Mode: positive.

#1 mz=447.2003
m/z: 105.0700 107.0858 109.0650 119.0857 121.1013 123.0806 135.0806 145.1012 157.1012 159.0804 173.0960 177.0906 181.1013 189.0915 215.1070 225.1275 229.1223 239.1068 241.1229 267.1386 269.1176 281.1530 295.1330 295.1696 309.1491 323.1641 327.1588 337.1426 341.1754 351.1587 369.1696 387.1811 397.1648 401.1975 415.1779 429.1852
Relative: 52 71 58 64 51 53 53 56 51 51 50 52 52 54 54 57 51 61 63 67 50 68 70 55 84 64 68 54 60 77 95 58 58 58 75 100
assignment: [C8H9+] [C8H11+] [C7H9O+] [C9H11+] [C9H13+] [C8H11O+] [C9H11O+] [C11H13+] [C12H13+] [C11H11O+] [C12H13O+] [C11H13O2+] [C14H13+] [C12H13O2+] [C14H15O2+] [C16H17O+] [C15H17O2+] [C16H15O2+] [C16H17O2+] [C18H19O2+] [C17H17O3+] [C19H21O2+] [C19H19O3+] [C20H23O2+] [C20H21O3+] [C21H23O3+] [C20H23O4+] [C21H21O4+] [C21H25O4+] [C22H23O4+] [C22H25O5+] [C22H27O6+] [C23H25O6+] - - -
Call: Ion formula probably C24H31O8+. Confidence 0.79. RT 8.2 min.

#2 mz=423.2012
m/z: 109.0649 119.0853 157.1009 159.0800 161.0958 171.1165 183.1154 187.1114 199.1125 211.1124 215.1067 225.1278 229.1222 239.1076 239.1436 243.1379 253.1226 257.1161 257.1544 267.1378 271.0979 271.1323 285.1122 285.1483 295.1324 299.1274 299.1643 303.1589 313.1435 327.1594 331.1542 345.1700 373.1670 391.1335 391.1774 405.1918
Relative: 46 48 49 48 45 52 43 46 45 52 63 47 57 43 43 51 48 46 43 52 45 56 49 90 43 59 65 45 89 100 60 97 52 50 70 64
assignment: [C7H9O+] [C9H11+] [C12H13+] [C11H11O+] [C11H13O+] [C13H15+] - [C13H15O+] [C14H15O+] [C15H15O+] [C14H15O2+] [C16H17O+] [C15H17O2+] - [C17H19O+] [C16H19O2+] - - [C17H21O2+] - - [C17H19O3+] - [C18H21O3+] [C19H19O3+] - [C19H23O3+] [C18H23O4+] [C19H21O4+] [C20H23O4+] [C19H23O5+] [C20H25O5+] - - - [C22H29O7+]
Call: Ion C22H31O8+, likely [M+H]+ of C22H30O8; structure open. Confidence 0.89. RT 8.1 min.

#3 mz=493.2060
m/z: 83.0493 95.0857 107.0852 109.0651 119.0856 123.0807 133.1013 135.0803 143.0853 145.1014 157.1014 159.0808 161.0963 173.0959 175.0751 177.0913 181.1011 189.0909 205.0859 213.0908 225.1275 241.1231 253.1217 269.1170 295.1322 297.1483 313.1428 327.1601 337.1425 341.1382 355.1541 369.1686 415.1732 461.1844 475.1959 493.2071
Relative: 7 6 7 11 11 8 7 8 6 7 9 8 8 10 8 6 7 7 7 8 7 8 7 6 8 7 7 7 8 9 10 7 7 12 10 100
assignment: [C5H7O+] [C7H11+] [C8H11+] [C7H9O+] [C9H11+] [C8H11O+] [C10H13+] [C9H11O+] [C11H11+] [C11H13+] [C12H13+] [C11H11O+] [C11H13O+] [C12H13O+] [C11H11O2+] [C11H13O2+] [C14H13+] [C12H13O2+] [C12H13O3+] [C14H13O2+] [C16H17O+] [C16H17O2+] [C17H17O2+] [C17H17O3+] [C19H19O3+] [C19H21O3+] [C19H21O4+] [C20H23O4+] - [C20H21O5+] [C21H23O5+] [C22H25O5+] - - [C25H31O9+] [C25H33O10+ (precursor)]
Call: Ion formula probably C25H33O10+. Confidence 0.74. RT 8.0 min.

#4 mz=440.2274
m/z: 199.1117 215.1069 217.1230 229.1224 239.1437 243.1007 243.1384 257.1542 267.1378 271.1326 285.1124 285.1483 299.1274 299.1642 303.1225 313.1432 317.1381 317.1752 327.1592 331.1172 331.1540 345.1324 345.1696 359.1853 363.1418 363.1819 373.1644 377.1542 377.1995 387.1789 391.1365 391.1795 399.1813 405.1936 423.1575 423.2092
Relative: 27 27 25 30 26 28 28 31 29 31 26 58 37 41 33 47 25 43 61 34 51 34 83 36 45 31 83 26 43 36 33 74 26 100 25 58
assignment: [C14H15O+] [C14H15O2+] [C14H17O2+] [C15H17O2+] [C17H19O+] - [C16H19O2+] [C17H21O2+] - - - - - [C19H23O3+] - [C19H21O4+] - [C19H25O4+] [C20H23O4+] - [C19H23O5+] [C19H21O6+] [C20H25O5+] [C21H27O5+] - - [C21H25O6+] - - - - - - - - -
Call: Ion C22H34NO8+, likely [M+NH4]+ of C22H30O8; structure open. Confidence 0.97. RT 8.0 min.

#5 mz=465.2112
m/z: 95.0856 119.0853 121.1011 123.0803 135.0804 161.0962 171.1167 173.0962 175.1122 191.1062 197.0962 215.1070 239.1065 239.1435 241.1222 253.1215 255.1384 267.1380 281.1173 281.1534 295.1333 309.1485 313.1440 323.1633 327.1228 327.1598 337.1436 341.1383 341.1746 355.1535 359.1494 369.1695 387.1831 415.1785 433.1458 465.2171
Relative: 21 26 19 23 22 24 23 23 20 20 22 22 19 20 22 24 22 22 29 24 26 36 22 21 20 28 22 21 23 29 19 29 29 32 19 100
assignment: [C7H11+] [C9H11+] [C9H13+] [C8H11O+] [C9H11O+] [C11H13O+] [C13H15+] [C12H13O+] [C12H15O+] [C12H15O2+] [C14H13O+] [C14H15O2+] [C16H15O2+] [C17H19O+] [C16H17O2+] [C17H17O2+] [C17H19O2+] [C18H19O2+] - [C19H21O2+] - - [C19H21O4+] [C21H23O3+] - [C20H23O4+] [C21H21O4+] - [C21H25O4+] [C21H23O5+] [C20H23O6+] [C22H25O5+] - - - [C24H33O9+ (precursor)]
Call: Ion formula probably C24H33O9+. Confidence 0.54. RT 7.8 min.
Possible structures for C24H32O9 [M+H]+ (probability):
Renillafoulin A, CC(=O)OC1CCC(C)=CC2OC(=O)C(C)C2(O)C(OC(C)=O)C2C(C)(O)C(=O)C=CC12C (0.20)
none of these (0.80)

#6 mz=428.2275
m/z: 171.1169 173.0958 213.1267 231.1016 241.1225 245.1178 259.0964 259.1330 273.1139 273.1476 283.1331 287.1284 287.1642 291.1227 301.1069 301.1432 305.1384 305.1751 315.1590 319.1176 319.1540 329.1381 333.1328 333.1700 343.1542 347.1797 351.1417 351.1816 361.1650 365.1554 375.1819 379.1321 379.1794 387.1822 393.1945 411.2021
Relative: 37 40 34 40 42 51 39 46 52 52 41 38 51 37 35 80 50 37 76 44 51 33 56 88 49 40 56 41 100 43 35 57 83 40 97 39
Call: Ion C21H34NO8+, likely [M+NH4]+ of C21H30O8; structure open. RT 7.9 min.

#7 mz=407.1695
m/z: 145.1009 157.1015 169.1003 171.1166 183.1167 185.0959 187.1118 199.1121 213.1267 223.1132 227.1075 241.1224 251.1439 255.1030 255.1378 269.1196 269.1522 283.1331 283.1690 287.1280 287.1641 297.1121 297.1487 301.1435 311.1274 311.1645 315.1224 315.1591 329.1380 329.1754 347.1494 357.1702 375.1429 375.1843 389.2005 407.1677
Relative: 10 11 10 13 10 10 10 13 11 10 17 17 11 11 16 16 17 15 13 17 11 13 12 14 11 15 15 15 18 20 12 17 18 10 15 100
assignment: [C11H13+] [C12H13+] [C13H13+] [C13H15+] [C14H15+] [C13H13O+] [C13H15O+] [C14H15O+] [C15H17O+] - [C15H15O2+] [C16H17O2+] [C18H19O+] - [C17H19O2+] - - [C18H19O3+] [C19H23O2+] [C17H19O4+] [C18H23O3+] [C18H17O4+] [C19H21O3+] [C18H21O4+] [C19H19O4+] [C20H23O3+] [C18H19O5+] [C19H23O4+] [C19H21O5+] [C20H25O4+] [C19H23O6+] - [C20H23O7+] - - [C21H27O8+ (precursor)]
Call: Tentatively Ailantinol A, COC(=O)C(C)C1CC(=O)OC2CC3C(C)=CC(=O)C(O)C3(C)C3C(=O)OCC213 or a related isomer (C21H26O8, [M+H]+). Confidence 0.50. RT 8.2 min.
Possible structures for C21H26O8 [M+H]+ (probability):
Ailantinol A, COC(=O)C(C)C1CC(=O)OC2CC3C(C)=CC(=O)C(O)C3(C)C3C(=O)OCC213 (0.27)
COC(=O)CC1C(C)C(=O)OC2CC3C(C)=CC(=O)C(O)C3(C)C3C(=O)OCC213 (0.05)
none of these (0.68)

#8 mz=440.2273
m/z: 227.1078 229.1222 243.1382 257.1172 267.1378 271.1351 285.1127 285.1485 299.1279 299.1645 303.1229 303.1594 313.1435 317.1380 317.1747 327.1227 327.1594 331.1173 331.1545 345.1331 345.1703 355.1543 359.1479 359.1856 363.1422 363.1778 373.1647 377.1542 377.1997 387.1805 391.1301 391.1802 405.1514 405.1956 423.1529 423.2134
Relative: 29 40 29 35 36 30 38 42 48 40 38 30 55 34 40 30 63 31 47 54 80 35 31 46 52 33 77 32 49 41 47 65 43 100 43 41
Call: Ion C22H34NO8+, likely [M+NH4]+ of C22H30O8; structure open. RT 7.6 min.

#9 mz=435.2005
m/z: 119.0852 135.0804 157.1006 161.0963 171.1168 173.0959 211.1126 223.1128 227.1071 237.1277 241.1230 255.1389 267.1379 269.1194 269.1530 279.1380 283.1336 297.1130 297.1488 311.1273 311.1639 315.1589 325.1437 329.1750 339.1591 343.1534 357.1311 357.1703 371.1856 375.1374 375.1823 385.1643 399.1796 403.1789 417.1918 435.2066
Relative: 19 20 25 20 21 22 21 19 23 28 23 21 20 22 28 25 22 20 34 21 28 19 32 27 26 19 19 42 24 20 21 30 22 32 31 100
assignment: [C9H11+] [C9H11O+] [C12H13+] [C11H13O+] [C13H15+] [C12H13O+] [C15H15O+] - [C15H15O2+] [C17H17O+] [C16H17O2+] [C17H19O2+] [C18H19O2+] - [C18H21O2+] - [C18H19O3+] - [C19H21O3+] - [C20H23O3+] [C19H23O4+] [C20H21O4+] [C20H25O4+] [C21H23O4+] [C20H23O5+] - [C21H25O5+] [C22H27O5+] - - [C22H25O6+] [C23H27O6+] - [C23H29O7+] -
Call: Ion C23H31O8+, likely [M+H]+ of C23H30O8; structure open. Confidence 0.85. RT 7.8 min.

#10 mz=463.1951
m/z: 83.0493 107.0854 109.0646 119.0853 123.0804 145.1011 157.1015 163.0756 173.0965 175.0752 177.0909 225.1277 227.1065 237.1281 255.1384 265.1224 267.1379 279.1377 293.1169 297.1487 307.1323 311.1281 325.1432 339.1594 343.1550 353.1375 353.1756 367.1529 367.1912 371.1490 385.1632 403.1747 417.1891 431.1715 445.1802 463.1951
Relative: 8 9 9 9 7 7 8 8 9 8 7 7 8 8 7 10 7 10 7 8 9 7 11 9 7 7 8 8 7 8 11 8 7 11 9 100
assignment: [C5H7O+] [C8H11+] [C7H9O+] [C9H11+] [C8H11O+] [C11H13+] [C12H13+] [C10H11O2+] [C12H13O+] [C11H11O2+] [C11H13O2+] [C16H17O+] [C15H15O2+] [C17H17O+] [C17H19O2+] [C18H17O2+] [C18H19O2+] [C19H19O2+] - [C19H21O3+] - [C19H19O4+] [C20H21O4+] [C21H23O4+] [C20H23O5+] [C21H21O5+] [C22H25O4+] [C22H23O5+] [C23H27O4+] [C21H23O6+] - [C22H27O7+] - [C23H27O8+] - [C24H31O9+ (precursor)]
Call: Ion formula probably C24H31O9+. Confidence 0.59. RT 7.6 min.
Possible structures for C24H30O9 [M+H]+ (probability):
COC(=O)C1CC(OC(C)=O)C(=O)C2C1(C)CCC1C(=O)OC(c3ccoc3CO)CC12C (0.19)
COC(=O)C1CC(OC(C)=O)C(=O)C2C1(C)CCC1C(=O)OC(C(O)c3ccco3)CC12C (0.15)
none of these (0.66)

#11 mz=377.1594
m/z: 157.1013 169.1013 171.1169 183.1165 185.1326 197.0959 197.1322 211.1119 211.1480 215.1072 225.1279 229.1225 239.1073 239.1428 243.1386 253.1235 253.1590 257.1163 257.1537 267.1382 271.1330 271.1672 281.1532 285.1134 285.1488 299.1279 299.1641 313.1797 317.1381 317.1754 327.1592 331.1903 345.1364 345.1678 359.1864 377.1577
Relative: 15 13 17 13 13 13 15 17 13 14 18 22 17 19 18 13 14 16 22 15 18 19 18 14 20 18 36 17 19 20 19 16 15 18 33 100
assignment: [C12H13+] [C13H13+] [C13H15+] [C14H15+] [C14H17+] [C14H13O+] [C15H17+] [C15H15O+] [C16H19+] [C14H15O2+] [C16H17O+] [C15H17O2+] [C16H15O2+] [C17H19O+] [C16H19O2+] - [C18H21O+] [C16H17O3+] [C17H21O2+] [C18H19O2+] [C17H19O3+] - [C19H21O2+] - [C18H21O3+] [C18H19O4+] [C19H23O3+] - [C18H21O5+] - - - - - - [C20H25O7+ (precursor)]
Call: Ion formula probably C20H25O7+. May be an in-source fragment. Confidence 0.52. RT 8.1 min.

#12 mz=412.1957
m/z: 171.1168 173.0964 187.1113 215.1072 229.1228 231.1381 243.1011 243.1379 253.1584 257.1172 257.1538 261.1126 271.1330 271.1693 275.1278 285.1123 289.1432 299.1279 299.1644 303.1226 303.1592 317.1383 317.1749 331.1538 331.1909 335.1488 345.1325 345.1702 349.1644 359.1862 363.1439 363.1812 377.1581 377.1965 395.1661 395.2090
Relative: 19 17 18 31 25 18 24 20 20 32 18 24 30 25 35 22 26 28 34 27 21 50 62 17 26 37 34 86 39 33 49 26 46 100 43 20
assignment: [C13H15+] [C12H13O+] [C13H15O+] [C14H15O2+] [C15H17O2+] [C15H19O2+] - [C16H19O2+] [C18H21O+] - [C17H21O2+] [C15H17O4+] [C17H19O3+] [C18H23O2+] [C16H19O4+] [C17H17O4+] [C17H21O4+] [C18H19O4+] [C19H23O3+] [C17H19O5+] [C18H23O4+] [C18H21O5+] [C19H25O4+] [C19H23O5+] - [C18H23O6+] [C19H21O6+] - [C19H25O6+] - [C19H23O7+] - - - - -
Call: Ion C20H30NO8+, likely [M+NH4]+ of C20H26O8; structure open. Confidence 0.97. RT 7.5 min.

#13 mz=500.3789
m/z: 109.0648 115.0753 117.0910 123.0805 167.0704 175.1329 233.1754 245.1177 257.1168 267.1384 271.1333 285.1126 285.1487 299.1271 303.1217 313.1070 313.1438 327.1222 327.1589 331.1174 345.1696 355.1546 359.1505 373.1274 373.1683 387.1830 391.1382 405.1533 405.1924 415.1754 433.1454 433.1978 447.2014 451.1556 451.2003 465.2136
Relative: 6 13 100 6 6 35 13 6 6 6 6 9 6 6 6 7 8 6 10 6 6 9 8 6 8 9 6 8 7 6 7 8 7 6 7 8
assignment: [C7H9O+] [C6H11O2+] [C6H13O2+] [C8H11O+] [C9H11O3+] [C9H19O3+] [C12H25O4+] - - - - - - - - - - - - - - - - - - - - - - - - - - - - -
Call: [M+NH4]+ of C24H50O9; best candidate, uncertain: PPG (8), CC(O)COC(C)COC(C)COC(C)COC(C)COC(C)COC(C)COC(C)CO. Class: Organooxygen compounds. Confidence 0.63. RT 7.8 min.
Possible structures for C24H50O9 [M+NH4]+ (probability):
PPG (8), CC(O)COC(C)COC(C)COC(C)COC(C)COC(C)COC(C)COC(C)CO (0.63)
none of these (0.37)

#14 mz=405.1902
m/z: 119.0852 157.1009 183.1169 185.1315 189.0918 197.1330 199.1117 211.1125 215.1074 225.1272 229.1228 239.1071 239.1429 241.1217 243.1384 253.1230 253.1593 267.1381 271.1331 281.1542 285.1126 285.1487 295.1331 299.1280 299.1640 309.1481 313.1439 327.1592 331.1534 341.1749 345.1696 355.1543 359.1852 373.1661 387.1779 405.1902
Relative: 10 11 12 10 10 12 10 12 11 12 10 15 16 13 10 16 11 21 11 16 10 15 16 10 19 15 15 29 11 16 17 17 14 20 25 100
assignment: [C9H11+] [C12H13+] [C14H15+] [C14H17+] [C12H13O2+] [C15H17+] [C14H15O+] [C15H15O+] [C14H15O2+] [C16H17O+] [C15H17O2+] [C16H15O2+] [C17H19O+] [C16H17O2+] [C16H19O2+] [C17H17O2+] [C18H21O+] [C18H19O2+] [C17H19O3+] [C19H21O2+] [C17H17O4+] [C18H21O3+] [C19H19O3+] [C18H19O4+] [C19H23O3+] [C20H21O3+] [C19H21O4+] [C20H23O4+] [C19H23O5+] [C21H25O4+] [C20H25O5+] [C21H23O5+] [C21H27O5+] - - [C22H29O7+ (precursor)]
Call: Ion C22H29O7+, likely [M+H]+ of C22H28O7; structure open. Confidence 0.84. RT 8.1 min.

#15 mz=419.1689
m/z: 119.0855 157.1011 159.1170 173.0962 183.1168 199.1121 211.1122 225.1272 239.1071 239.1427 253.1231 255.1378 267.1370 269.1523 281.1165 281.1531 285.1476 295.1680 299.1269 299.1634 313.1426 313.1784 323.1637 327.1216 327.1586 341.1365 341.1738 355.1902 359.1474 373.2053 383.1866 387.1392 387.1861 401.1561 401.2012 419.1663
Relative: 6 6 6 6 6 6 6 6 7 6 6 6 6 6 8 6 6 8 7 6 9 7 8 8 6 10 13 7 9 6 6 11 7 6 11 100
assignment: [C9H11+] [C12H13+] [C12H15+] [C12H13O+] [C14H15+] [C14H15O+] [C15H15O+] [C16H17O+] - [C17H19O+] [C17H17O2+] [C17H19O2+] - - [C18H17O3+] [C19H21O2+] [C18H21O3+] - [C18H19O4+] [C19H23O3+] [C19H21O4+] [C18H26NaO3+] - - [C20H23O4+] [C18H22NaO5+] - - [C18H24NaO6+] - - - - [C20H26NaO7+] - [C20H28NaO8+ (precursor)]
Call: Ion C20H28NaO8+, likely [M+Na]+ of C20H28O8; structure open. This ion alone may not settle the call. Confidence 0.79. RT 7.7 min.

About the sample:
Source given for the study: environmental samples
Acquired on: Q Exactive
Sample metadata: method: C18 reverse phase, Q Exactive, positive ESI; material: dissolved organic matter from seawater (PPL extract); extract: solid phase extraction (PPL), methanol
Title: Lab ETNP 2017 and 2018
Tags: DOM, marine metabolomes
Accession: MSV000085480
